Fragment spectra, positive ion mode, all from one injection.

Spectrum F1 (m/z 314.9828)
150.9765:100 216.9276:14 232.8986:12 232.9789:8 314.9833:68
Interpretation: Reads as inorganic or metal-containing ion. Confidence 0.80. tR 0.4 min.

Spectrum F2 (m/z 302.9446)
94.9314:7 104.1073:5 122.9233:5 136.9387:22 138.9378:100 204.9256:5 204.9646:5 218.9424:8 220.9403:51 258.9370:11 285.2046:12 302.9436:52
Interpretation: Reads as inorganic or metal-containing ion. Confidence 0.80. tR 0.5 min.

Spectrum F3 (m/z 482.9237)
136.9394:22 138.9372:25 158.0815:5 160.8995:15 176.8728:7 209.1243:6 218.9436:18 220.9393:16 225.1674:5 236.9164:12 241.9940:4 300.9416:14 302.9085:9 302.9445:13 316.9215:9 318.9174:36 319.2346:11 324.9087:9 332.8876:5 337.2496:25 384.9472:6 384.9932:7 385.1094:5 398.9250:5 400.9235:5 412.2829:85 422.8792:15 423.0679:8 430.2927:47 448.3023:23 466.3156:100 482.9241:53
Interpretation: Reads as inorganic or metal-containing ion. This scan alone may not settle the call. Confidence 0.73. tR 0.5 min.

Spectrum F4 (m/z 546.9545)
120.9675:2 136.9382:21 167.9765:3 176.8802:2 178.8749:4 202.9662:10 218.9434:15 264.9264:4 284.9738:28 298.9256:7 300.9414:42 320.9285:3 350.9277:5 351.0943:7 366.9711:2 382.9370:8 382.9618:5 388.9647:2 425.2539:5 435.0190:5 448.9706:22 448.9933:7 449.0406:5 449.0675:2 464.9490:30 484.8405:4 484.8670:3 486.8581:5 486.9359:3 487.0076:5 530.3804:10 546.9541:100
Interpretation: Reads as inorganic or metal-containing ion. This scan alone may not settle the call. Confidence 0.66. tR 0.5 min.

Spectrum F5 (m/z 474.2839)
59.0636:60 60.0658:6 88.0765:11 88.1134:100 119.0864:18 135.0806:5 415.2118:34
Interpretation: Losses from the precursor: C3H9N to 415.2118. Small ions: 119.0864 C9H11+, 88.0765 C4H10NO+. tR 0.6 min.

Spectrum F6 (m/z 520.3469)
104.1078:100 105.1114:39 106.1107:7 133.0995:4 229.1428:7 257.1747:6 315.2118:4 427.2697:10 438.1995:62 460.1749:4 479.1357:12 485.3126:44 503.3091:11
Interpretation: Composition C26H50NO9+; not identified further. Class: Hydroxy acids and derivatives. This scan alone may not settle the call. Confidence 0.92. tR 0.6 min.
Annotated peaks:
- 229.1428 = C12H21O4+
- 257.1747 = C14H25O4+
- 427.2697 = C23H39O7+ (C3H11NO2 lost)
- 485.3126 = C26H45O8+ (H2O + NH3 lost)

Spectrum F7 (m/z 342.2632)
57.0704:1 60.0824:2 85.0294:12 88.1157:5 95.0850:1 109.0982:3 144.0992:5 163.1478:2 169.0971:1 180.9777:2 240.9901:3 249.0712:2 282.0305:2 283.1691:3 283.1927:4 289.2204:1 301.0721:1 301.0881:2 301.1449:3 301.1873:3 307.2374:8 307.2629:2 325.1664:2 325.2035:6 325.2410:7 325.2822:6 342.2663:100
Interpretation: Tentative composition C19H36NO4+. tR 0.6 min.

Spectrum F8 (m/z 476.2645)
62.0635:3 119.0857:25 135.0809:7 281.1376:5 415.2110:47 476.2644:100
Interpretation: Small ions: 135.0809 C9H11O+, 119.0857 C9H11+. tR 0.6 min.

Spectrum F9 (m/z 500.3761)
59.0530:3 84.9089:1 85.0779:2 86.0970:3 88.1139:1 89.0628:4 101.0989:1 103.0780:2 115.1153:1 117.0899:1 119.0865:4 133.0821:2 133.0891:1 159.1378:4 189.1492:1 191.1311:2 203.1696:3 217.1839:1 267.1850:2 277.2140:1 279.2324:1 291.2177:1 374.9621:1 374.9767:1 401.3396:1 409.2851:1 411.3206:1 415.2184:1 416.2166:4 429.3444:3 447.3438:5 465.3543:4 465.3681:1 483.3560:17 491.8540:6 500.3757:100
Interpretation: Tentative composition C24H54NO9+. This scan alone may not settle the call. tR 0.6 min.

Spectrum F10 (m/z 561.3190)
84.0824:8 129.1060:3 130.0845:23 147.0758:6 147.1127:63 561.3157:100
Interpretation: Small ions: 147.1127 C6H15N2O2+, 147.0758 C5H11N2O3+. tR 0.7 min.

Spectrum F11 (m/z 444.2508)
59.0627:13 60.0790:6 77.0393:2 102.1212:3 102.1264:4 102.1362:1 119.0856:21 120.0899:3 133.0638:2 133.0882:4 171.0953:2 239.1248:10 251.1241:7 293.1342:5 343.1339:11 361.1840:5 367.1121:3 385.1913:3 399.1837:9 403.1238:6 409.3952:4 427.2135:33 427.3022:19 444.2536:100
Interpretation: Small ions: 119.0856 C9H11+, 77.0393 C6H5+. tR 0.9 min.

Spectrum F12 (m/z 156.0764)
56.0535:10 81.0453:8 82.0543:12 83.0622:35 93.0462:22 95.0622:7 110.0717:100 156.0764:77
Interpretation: Tentative composition C6H10N3O2+. This spectrum alone may not be enough to confirm it. Confidence 0.57. tR 1.0 min.
Annotated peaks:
- 81.0453 = C4H5N2+ (C2H5NO2 lost)
- 110.0717 = C5H8N3+ (CH2O2 lost)
- 156.0764 = precursor
Possible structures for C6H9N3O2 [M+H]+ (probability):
- histidine, NC(Cc1c[nH]cn1)C(=O)O 0.50
- something else 0.50

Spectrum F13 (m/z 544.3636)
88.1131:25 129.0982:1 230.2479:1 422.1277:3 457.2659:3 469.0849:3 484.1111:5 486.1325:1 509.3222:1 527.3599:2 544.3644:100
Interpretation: Small ions: 88.1131 C5H14N+. Ranked ion formulas (unconfirmed): C32H50NO6+, score 0.09. tR 1.0 min.

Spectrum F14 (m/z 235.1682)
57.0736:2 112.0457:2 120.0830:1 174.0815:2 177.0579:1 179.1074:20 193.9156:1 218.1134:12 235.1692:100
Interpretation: Tentatively 3,5-Ditert-butyl-4-hydroxybenzaldehyde, CC(C)(C)c1cc(C=O)cc(C(C)(C)C)c1O or a related isomer (C15H22O2, [M+H]+). Confidence 0.55. tR 1.1 min.
Annotated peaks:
- 179.1074 = C11H15O2+ (C4H8 lost)
- 235.1692 = precursor
Possible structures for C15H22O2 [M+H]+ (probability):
- 3,5-Ditert-butyl-4-hydroxybenzaldehyde, CC(C)(C)c1cc(C=O)cc(C(C)(C)C)c1O 0.43
- 3,5-Di-tert-butylsalicylaldehyde, CC(C)(C)c1cc(C=O)c(O)c(C(C)(C)C)c1 0.06
- something else 0.51

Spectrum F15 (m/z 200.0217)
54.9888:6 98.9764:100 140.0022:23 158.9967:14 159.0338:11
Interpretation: Probably not a sample metabolite as such: calcium adduct ion, CaC6H10NO4+. Confidence 0.80. tR 1.1 min.

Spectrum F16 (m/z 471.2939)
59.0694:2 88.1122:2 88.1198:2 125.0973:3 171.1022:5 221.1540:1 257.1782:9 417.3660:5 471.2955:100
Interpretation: Small ions: 171.1022 C9H15O3+, 88.1122 C5H14N+. tR 1.3 min.

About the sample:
Species: Homo sapiens
This injection: method: positive mode; clinical group: Sudden Infant Death Syndrome; material: postmortem serum
Data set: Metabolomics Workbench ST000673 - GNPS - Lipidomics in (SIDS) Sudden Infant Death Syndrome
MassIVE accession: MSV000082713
